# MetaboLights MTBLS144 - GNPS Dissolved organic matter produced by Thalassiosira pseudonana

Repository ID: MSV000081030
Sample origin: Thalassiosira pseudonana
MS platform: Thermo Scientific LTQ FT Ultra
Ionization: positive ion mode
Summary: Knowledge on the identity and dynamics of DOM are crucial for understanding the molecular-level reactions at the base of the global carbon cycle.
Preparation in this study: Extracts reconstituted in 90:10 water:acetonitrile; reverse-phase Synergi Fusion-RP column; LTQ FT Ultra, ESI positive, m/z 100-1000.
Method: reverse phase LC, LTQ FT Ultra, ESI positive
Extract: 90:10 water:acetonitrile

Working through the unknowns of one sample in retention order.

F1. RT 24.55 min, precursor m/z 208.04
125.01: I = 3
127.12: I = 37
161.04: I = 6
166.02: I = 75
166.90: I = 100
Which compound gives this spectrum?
Reads as inorganic or metal-containing ion. This scan alone may not settle the call. (p = 0.78)

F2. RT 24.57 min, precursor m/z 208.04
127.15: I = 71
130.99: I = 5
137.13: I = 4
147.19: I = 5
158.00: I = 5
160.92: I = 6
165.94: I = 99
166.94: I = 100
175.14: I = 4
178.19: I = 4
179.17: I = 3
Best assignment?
Reads as inorganic or metal-containing ion. (p = 0.80)

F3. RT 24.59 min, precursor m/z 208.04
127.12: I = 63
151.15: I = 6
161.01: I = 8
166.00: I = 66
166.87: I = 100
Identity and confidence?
Reads as inorganic or metal-containing ion. This scan alone may not settle the call. (p = 0.78)

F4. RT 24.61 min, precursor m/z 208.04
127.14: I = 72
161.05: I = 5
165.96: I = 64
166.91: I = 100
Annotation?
Reads as inorganic or metal-containing ion. This scan alone may not settle the call. (p = 0.78)

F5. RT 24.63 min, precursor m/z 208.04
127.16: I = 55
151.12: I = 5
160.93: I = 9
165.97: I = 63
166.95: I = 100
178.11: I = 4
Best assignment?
Reads as inorganic or metal-containing ion. This scan alone may not settle the call. (p = 0.76)

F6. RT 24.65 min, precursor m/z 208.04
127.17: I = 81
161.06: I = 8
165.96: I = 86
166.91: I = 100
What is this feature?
Reads as inorganic or metal-containing ion. This scan alone may not settle the call. (p = 0.78)

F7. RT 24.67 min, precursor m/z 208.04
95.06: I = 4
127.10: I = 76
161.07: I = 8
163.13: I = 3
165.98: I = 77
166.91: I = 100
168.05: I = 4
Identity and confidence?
Reads as inorganic or metal-containing ion. This scan alone may not settle the call. (p = 0.78)

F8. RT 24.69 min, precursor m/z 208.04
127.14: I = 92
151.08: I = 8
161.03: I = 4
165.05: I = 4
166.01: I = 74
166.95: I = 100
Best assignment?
Reads as inorganic or metal-containing ion. This scan alone may not settle the call. (p = 0.78)
